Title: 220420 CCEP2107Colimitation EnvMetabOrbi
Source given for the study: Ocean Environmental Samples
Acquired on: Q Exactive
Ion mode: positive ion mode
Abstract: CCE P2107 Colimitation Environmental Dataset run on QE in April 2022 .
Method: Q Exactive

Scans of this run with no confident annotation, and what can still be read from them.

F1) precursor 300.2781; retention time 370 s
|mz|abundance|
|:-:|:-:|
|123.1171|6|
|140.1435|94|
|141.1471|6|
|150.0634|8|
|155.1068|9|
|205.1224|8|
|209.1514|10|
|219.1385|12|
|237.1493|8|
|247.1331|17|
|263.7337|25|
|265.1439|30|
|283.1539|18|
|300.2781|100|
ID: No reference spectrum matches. Formula: undetermined.

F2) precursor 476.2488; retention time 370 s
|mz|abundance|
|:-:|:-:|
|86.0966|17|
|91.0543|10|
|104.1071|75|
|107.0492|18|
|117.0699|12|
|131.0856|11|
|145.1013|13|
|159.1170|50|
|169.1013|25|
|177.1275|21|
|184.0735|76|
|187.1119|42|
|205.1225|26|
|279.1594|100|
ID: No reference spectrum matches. Formula: undetermined. Fragments with one fitting formula: 169.1013 C13H13+, 159.1170 C12H15+, 145.1013 C11H13+, 131.0856 C10H11+, 117.0699 C9H9+, 107.0492 C7H7O+, 104.1071 C5H14NO+, 91.0543 C7H7+, 86.0966 C5H12N+.

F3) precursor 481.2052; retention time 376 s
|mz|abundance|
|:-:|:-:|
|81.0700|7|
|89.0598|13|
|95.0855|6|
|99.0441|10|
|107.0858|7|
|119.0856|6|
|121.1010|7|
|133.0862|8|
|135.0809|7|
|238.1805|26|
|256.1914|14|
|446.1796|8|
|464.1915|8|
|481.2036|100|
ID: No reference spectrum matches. Formula: undetermined. Fragments with one fitting formula: 135.0809 C9H11O+, 133.0862 C6H13O3+, 121.1010 C9H13+, 119.0856 C9H11+, 107.0858 C8H11+, 99.0441 C5H7O2+, 95.0855 C7H11+, 89.0598 C4H9O2+, 81.0700 C6H9+.

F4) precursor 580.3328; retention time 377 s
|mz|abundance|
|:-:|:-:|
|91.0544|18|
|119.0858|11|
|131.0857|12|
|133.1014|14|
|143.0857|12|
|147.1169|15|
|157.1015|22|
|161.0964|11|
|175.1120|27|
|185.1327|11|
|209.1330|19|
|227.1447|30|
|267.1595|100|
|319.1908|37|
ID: Tentative composition C27H50NO12+.
Assigned peaks: 267.1595 = C15H23O4+; 209.1330 = C16H17+; 185.1327 = C14H17+; 175.1120 = C12H15O+; 161.0964 = C11H13O+; 157.1015 = C12H13+; 147.1169 = C11H15+; 143.0857 = C11H11+; 133.1014 = C10H13+; 131.0857 = C10H11+; 119.0858 = C9H11+; 91.0544 = C7H7+

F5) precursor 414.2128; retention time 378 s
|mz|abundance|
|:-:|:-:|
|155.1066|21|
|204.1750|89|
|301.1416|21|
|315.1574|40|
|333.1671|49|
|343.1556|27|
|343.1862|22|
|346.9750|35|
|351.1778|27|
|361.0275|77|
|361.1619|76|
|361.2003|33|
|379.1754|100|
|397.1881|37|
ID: Composition C20H32NO8+; not identified further. This scan alone may not settle the call.

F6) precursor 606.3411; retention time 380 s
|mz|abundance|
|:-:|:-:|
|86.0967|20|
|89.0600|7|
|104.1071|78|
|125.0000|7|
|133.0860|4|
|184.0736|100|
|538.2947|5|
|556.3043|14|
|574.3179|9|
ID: Tentative composition C29H53NO10P+.
Assigned peaks: 556.3043 = C28H47NO8P+ (CH6O2 lost); 538.2947 = C28H45NO7P+ (CH8O3 lost); 184.0736 = C5H15NO4P+; 133.0860 = C6H13O3+; 125.0000 = C2H6O4P+; 104.1071 = C5H14NO+; 89.0600 = C4H9O2+; 86.0967 = C5H12N+

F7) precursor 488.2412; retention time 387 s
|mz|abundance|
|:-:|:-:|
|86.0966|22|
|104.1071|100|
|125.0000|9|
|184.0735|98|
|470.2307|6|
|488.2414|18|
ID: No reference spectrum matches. Ranked ion formulas (unconfirmed): C23H39NO8P+ 0.87; C28H35NNaO5+ 0.09. If right, neutral C23H38NO8P, [M+H]+. If C23H39NO8P+: fragments: 470.2307 C23H37NO7P+, 184.0735 C5H15NO4P+, 125.0000 C2H6O4P+, 104.1071 C5H14NO+, 86.0966 C5H12N+.

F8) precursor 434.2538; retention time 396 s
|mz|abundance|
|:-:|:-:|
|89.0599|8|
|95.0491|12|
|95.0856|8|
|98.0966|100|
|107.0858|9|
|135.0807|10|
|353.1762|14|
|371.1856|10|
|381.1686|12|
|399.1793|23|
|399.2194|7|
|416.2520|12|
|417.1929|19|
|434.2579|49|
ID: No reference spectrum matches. Ranked ion formulas (unconfirmed): C24H36NO6+ 0.40. Fragments with one fitting formula: 135.0807 C9H11O+, 107.0858 C8H11+, 98.0966 C6H12N+, 95.0856 C7H11+, 95.0491 C6H7O+, 89.0599 C4H9O2+.
